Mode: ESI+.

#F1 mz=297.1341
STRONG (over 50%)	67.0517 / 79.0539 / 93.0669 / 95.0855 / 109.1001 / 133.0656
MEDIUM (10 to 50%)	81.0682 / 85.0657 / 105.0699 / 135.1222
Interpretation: Ion C15H21O6+, likely [M+H]+ of C15H20O6; structure open. Retention time: 24.9 min.

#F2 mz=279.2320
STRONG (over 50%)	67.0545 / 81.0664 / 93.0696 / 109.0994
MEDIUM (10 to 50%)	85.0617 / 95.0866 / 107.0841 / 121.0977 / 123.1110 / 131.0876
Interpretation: Ion formula C18H31O2+; adduct and structure open. Much of the strong signal is not assigned to this ion. Retention time: 25.2 min.

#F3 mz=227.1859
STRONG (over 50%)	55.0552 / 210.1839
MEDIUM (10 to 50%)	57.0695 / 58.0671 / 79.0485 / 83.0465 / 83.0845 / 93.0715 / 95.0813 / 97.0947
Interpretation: Not annotated. Retention time: 25.3 min.

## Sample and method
Species: Vibrio cholerae
Mass spectrometer: 6530A Q-TOF LC/MS
Strain: O1 El Tor A1552 smooth variant
Medium: Lysogeny Broth
Dataset: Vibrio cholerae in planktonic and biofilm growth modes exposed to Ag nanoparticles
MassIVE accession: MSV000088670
